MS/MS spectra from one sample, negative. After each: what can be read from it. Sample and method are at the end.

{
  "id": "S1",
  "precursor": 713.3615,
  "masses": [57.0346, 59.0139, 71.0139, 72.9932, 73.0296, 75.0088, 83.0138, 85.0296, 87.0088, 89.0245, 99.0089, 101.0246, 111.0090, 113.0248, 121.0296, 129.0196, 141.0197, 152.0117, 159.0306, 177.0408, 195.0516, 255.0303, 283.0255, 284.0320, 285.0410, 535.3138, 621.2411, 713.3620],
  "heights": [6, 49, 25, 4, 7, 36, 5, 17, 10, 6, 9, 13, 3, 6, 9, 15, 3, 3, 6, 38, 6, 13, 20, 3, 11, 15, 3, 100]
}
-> Low-mass fragments fit 141.0197 C6H5O4-, 129.0196 C5H5O4-, 113.0248 C5H5O3-, 111.0090 C5H3O3-, 101.0246 C4H5O3-, 99.0089 C4H3O3-, 89.0245 C3H5O3-, 87.0088 C3H3O3-, 85.0296 C4H5O2-, 83.0138 C4H3O2-, 75.0088 C2H3O3-, 73.0296 C3H5O2-, 72.9932 C2HO3-, 71.0139 C3H3O2-, 59.0139 C2H3O2-, 57.0346 C3H5O-. Energy setting: 27.5.

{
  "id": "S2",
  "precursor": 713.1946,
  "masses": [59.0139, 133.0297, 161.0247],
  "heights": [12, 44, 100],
  "label": ["C2H3O2-", "C8H5O2-", "C9H5O3-"]
}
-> Ion C31H37O19-, likely [M-H]- of C31H38O19; structure open. Likely class: Carboxylic acids and derivatives. Energy setting: 27.5.

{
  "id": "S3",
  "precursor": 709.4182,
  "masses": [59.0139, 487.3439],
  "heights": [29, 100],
  "label": ["C2H3O2-", "C30H47O5-"]
}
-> [M+CH3COO]- of C36H58O10; a weak lead is Rosamultin, CC1CCC2(C(=O)OC3OC(CO)C(O)C(O)C3O)CCC3(C)C(=CCC4C5(C)CC(O)C(O)C(C)(C)C5CCC43C)C2C1(C)O or something close to it. Likely class: Prenol lipids. Energy setting: 27.5.
Chance of each structure for C36H58O10 [M+CH3COO]-: Pedunculoside, CC1CCC2(C(=O)OC3OC(CO)C(O)C(O)C3O)CCC3(C)C(=CCC4C5(C)CCC(O)C(C)(CO)C5CCC43C)C2C1(C)O: 0.19; Arjunglucoside II, CC1(C)CCC2(C(=O)OC3OC(CO)C(O)C(O)C3O)CCC3(C)C(=CCC4C5(C)CC(O)C(O)C(C)(CO)C5CCC43C)C2C1: 0.17; Rosamultin, CC1CCC2(C(=O)OC3OC(CO)C(O)C(O)C3O)CCC3(C)C(=CCC4C5(C)CC(O)C(O)C(C)(C)C5CCC43C)C2C1(C)O: 0.09; CC1(C)CCC2(C(=O)OC3OC(CO)C(O)C(O)C3O)CCC3(C)C(=CCC4C5(C)CC(O)C(O)C(C)(C)C5CCC43C)C2C1O: 0.06; CC1(C)CCC2(C(=O)OC3OC(CO)C(O)C(O)C3O)CCC3(C)C(=CCC4C5(C)CCC(O)C(C)(CO)C5CCC43C)C2C1O: 0.03; something else: 0.46

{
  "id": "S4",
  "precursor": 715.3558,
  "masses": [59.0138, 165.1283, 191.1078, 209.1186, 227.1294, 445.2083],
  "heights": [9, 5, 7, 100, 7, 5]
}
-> Formula candidates: C35H55O15-, score 0.59. Assuming C35H55O15-: main product ions: 445.2083 C21H33O10-, 227.1294 C12H19O4-, 209.1186 C12H17O3-, 191.1078 C12H15O2-, 165.1283 C11H17O-, 59.0138 C2H3O2-. Energy setting: 27.5.

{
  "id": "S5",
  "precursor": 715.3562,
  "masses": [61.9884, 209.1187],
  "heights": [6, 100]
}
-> Formula candidates: C36H51N4O11-, score 0.12. Energy setting: 27.5.

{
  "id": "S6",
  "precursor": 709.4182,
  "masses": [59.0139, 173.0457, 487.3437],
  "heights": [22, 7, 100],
  "label": ["C2H3O2-", "C7H9O5-", "C30H47O5-"]
}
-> [M+CH3COO]- of C36H58O10; a weak lead is Rosamultin, CC1CCC2(C(=O)OC3OC(CO)C(O)C(O)C3O)CCC3(C)C(=CCC4C5(C)CC(O)C(O)C(C)(C)C5CCC43C)C2C1(C)O or something close to it. Likely class: Prenol lipids. Energy setting: 27.5.
Chance of each structure for C36H58O10 [M+CH3COO]-: Pedunculoside, CC1CCC2(C(=O)OC3OC(CO)C(O)C(O)C3O)CCC3(C)C(=CCC4C5(C)CCC(O)C(C)(CO)C5CCC43C)C2C1(C)O: 0.19; Arjunglucoside II, CC1(C)CCC2(C(=O)OC3OC(CO)C(O)C(O)C3O)CCC3(C)C(=CCC4C5(C)CC(O)C(O)C(C)(CO)C5CCC43C)C2C1: 0.17; Rosamultin, CC1CCC2(C(=O)OC3OC(CO)C(O)C(O)C3O)CCC3(C)C(=CCC4C5(C)CC(O)C(O)C(C)(C)C5CCC43C)C2C1(C)O: 0.09; CC1(C)CCC2(C(=O)OC3OC(CO)C(O)C(O)C3O)CCC3(C)C(=CCC4C5(C)CC(O)C(O)C(C)(C)C5CCC43C)C2C1O: 0.06; CC1(C)CCC2(C(=O)OC3OC(CO)C(O)C(O)C3O)CCC3(C)C(=CCC4C5(C)CCC(O)C(C)(CO)C5CCC43C)C2C1O: 0.03; something else: 0.46

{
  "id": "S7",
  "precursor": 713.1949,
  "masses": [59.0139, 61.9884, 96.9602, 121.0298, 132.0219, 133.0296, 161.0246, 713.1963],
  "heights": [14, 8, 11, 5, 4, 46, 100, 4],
  "label": ["C2H3O2-", "", "", "C7H5O2-", "", "C8H5O2-", "C9H5O3-", "C31H37O19- precursor"]
}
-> Ion C31H37O19-, likely [M-H]- of C31H38O19; structure open. Likely class: Carboxylic acids and derivatives. Energy setting: 27.5.

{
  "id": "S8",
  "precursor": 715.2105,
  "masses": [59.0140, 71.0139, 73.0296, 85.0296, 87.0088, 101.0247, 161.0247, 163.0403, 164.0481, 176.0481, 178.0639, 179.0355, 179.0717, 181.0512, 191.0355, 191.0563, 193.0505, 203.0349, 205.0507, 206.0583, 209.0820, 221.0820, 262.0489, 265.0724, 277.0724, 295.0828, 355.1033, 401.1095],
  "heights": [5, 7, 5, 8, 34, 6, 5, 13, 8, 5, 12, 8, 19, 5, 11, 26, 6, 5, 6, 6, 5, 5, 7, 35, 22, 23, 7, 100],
  "label": ["C2H3O2-", "C3H3O2-", "C3H5O2-", "C4H5O2-", "C3H3O3-", "C4H5O3-", "C9H5O3-", "C9H7O3-", "", "", "C10H10O3-•", "C9H7O4-", "C10H11O3-", "C9H9O4-", "C10H7O4-", "C7H11O6-", "C10H9O4-", "C11H7O4-", "C11H9O4-", "", "C11H13O4-", "C12H13O4-", "", "C13H13O6-", "C14H13O6-", "C14H15O7-", "C16H19O9-", "C17H21O11-"]
}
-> Tentative composition C31H39O19-. Energy setting: 27.5.

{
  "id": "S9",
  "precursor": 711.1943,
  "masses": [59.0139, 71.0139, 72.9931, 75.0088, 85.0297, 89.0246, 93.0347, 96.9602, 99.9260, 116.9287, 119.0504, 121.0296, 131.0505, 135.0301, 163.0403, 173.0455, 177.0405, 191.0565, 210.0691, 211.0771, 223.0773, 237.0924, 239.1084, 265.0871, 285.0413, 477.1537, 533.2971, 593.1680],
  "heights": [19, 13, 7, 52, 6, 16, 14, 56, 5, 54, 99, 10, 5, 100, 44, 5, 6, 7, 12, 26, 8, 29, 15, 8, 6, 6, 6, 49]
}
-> Low-mass fragments fit 93.0347 C6H5O-, 89.0246 C3H5O3-, 85.0297 C4H5O2-, 75.0088 C2H3O3-, 72.9931 C2HO3-, 71.0139 C3H3O2-, 59.0139 C2H3O2-. Energy setting: 27.5.

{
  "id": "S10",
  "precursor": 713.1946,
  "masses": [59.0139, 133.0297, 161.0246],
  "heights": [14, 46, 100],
  "label": ["C2H3O2-", "C8H5O2-", "C9H5O3-"]
}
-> Ion C31H37O19-, likely [M-H]- of C31H38O19; structure open. Likely class: Carboxylic acids and derivatives. Energy setting: 27.5.

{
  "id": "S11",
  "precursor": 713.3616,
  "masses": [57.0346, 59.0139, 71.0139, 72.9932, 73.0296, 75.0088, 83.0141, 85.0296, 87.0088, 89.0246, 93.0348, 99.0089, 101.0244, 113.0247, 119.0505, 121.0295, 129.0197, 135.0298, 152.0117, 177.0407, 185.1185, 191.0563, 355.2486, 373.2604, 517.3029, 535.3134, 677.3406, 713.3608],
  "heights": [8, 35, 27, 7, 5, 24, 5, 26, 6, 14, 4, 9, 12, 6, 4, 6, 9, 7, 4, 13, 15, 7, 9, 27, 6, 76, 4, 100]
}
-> Formula candidates: C32H57O17-, score 0.56. Assuming C32H57O17-: main product ions: 677.3406 C32H53O15-, 535.3134 C26H47O11-, 517.3029 C26H45O10-, 373.2604 C20H37O6-, 355.2486 C20H35O5-, 191.0563 C7H11O6-, 185.1185 C10H17O3-, 177.0407 C6H9O6-, 135.0298 C4H7O5-, 129.0197 C5H5O4-, 121.0295 C7H5O2-, 119.0505 C8H7O-, 113.0247 C5H5O3-, 101.0244 C4H5O3-, 99.0089 C4H3O3-, 93.0348 C6H5O-, 89.0246 C3H5O3-, 87.0088 C3H3O3-, 85.0296 C4H5O2-, 83.0141 C4H3O2-, 75.0088 C2H3O3-, 73.0296 C3H5O2-, 72.9932 C2HO3-, 71.0139 C3H3O2-, 59.0139 C2H3O2-, 57.0346 C3H5O-. Energy setting: 27.5.

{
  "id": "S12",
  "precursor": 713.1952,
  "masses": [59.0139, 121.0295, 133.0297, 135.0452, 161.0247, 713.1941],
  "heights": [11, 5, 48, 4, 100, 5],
  "label": ["C2H3O2-", "C7H5O2-", "C8H5O2-", "C8H7O2-", "C9H5O3-", "C31H37O19- precursor"]
}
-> Tentative composition C31H37O19-. Likely class: Carboxylic acids and derivatives. Energy setting: 27.5.

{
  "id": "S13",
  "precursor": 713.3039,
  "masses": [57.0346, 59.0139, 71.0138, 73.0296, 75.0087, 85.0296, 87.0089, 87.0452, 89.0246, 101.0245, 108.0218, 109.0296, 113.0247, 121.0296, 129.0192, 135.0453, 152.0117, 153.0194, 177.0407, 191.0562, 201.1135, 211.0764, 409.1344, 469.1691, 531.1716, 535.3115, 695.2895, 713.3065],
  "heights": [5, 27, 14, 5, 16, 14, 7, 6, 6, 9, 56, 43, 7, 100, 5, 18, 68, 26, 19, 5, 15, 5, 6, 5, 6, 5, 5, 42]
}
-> Formula candidates: C34H49O16-, score 0.79. The first would be C34H50O16 as [M-H]-. Assuming C34H49O16-: main product ions: 531.1716 C23H31O14-, 409.1344 C16H25O12-, 211.0764 C14H11O2-, 201.1135 C10H17O4-, 191.0562 C7H11O6-, 177.0407 C6H9O6-, 153.0194 C7H5O4-, 135.0453 C8H7O2-, 129.0192 C5H5O4-, 121.0296 C7H5O2-, 113.0247 C5H5O3-, 109.0296 C6H5O2-, 101.0245 C4H5O3-, 89.0246 C3H5O3-, 87.0452 C4H7O2-, 87.0089 C3H3O3-, 85.0296 C4H5O2-, 75.0087 C2H3O3-, 73.0296 C3H5O2-, 71.0138 C3H3O2-, 59.0139 C2H3O2-, 57.0346 C3H5O-. Energy setting: 27.5.

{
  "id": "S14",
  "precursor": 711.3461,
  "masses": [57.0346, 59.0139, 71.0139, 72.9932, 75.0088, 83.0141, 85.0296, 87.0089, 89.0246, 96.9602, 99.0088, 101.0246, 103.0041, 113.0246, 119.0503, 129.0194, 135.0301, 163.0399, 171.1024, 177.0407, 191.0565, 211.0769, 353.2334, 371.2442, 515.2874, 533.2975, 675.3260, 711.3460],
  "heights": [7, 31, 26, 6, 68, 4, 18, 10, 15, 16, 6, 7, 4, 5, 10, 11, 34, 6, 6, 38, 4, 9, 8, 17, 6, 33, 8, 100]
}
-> Neutral losses: 2 H2O to 675.3260. Low-mass fragments fit 129.0194 C5H5O4-, 113.0246 C5H5O3-, 103.0041 C3H3O4-, 101.0246 C4H5O3-, 99.0088 C4H3O3-, 89.0246 C3H5O3-, 87.0089 C3H3O3-, 85.0296 C4H5O2-, 83.0141 C4H3O2-, 75.0088 C2H3O3-, 72.9932 C2HO3-, 71.0139 C3H3O2-, 59.0139 C2H3O2-, 57.0346 C3H5O-. Formula candidates: C33H59O12S2-, score 0.16. Energy setting: 27.5.

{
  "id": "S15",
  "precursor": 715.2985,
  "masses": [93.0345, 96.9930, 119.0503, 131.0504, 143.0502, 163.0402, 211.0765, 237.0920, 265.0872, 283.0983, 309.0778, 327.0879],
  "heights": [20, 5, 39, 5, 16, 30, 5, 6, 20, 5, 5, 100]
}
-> Low-mass fragments fit 93.0345 C6H5O-. Formula candidates: C37H47O14-, score 0.23. Energy setting: 27.5.

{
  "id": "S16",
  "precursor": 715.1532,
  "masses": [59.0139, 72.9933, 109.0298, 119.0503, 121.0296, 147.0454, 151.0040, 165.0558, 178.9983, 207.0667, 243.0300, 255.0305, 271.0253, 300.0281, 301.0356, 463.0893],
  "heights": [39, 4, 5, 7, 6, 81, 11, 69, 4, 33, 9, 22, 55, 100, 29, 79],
  "label": ["C2H3O2-", "C2HO3-", "C6H5O2-", "C8H7O-", "C7H5O2-", "C9H7O2-", "", "C9H9O3-", "", "C11H11O4-", "C13H7O5-", "", "", "C15H8O7-•", "C15H9O7-", "C21H19O12-"]
}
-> Ion C33H31O18-, likely [M-H]- of C33H32O18; structure open. Likely class: Flavonoids. Energy setting: 27.5.

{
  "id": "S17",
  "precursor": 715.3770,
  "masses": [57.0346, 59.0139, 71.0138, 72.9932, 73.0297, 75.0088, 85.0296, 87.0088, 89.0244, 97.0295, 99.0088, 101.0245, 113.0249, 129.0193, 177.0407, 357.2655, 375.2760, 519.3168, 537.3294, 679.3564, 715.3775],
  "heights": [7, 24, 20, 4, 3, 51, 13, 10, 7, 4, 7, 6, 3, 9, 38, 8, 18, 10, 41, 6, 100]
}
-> Neutral losses: 2 H2O to 679.3564. Low-mass fragments fit 113.0249 C5H5O3-, 101.0245 C4H5O3-, 99.0088 C4H3O3-, 97.0295 C5H5O2-, 89.0244 C3H5O3-, 87.0088 C3H3O3-, 85.0296 C4H5O2-, 75.0088 C2H3O3-, 73.0297 C3H5O2-, 72.9932 C2HO3-, 71.0138 C3H3O2-, 59.0139 C2H3O2-, 57.0346 C3H5O-. Energy setting: 27.5.

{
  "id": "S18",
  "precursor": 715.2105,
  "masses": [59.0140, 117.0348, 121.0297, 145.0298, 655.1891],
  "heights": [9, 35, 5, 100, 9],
  "label": ["C2H3O2-", "C8H5O-", "C7H5O2-", "C9H5O2-", "C29H35O17- (loss of C2H4O2)"]
}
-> Tentative composition C31H39O19-. Energy setting: 27.5.

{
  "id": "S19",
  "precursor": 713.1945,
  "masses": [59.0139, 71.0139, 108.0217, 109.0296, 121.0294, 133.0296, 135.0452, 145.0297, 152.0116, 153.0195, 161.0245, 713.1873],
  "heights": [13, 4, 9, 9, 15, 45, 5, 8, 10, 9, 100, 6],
  "label": ["C2H3O2-", "C3H3O2-", "", "C6H5O2-", "C7H5O2-", "C8H5O2-", "C8H7O2-", "C9H5O2-", "C7H4O4-•", "C7H5O4-", "C9H5O3-", "C31H37O19- precursor"]
}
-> Tentative composition C31H37O19-. Energy setting: 27.5.

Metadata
Species named by the depositors: Prunus persica
MS platform: Q Exactive
Study: Reference metabolome of Prunus persica, several tissues, redundant spectra removed
